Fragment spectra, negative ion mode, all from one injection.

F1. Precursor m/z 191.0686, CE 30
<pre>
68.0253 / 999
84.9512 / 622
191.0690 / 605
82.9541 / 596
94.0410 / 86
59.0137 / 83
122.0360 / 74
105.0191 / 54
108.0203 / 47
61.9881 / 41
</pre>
Small ions: 122.0360 C5H4N3O-, 105.0191 C3H5O4-, 94.0410 C4H4N3-, 68.0253 C2H2N3-, 59.0137 C2H3O2-. No confident formula. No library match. tR 1.1 min.

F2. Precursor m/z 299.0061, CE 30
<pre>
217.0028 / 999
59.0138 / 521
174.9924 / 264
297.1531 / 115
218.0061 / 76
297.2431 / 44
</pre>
Small ions: 59.0138 C2H3O2-. Tentative formulas, best first: C9H4FN4O7- 0.19. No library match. tR 10.9 min.

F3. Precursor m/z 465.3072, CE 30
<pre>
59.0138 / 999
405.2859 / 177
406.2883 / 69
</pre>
Mass differences fit C2H4O2 to 405.2859. Tentative formulas, best first: C23H45O9- 0.86. Assuming C23H45O9-: main product ions: 405.2859 C21H41O7-, 59.0138 C2H3O2-. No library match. tR 7.5 min.

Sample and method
Source: Homo sapiens
Mass spectrometer: Thermo Q Exactive Orbitrap
Preparation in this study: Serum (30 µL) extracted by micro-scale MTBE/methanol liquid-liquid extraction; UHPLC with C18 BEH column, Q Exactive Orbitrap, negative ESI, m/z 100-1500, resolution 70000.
This injection: clinical group: healthy control; material: blood serum; treatment: ayahuasca; chromatography: Reversed phase; ACQUITY UPLC BEH C18 (50 x 2.1 mm, 1.7 µm); sample source: Blood serum
Study: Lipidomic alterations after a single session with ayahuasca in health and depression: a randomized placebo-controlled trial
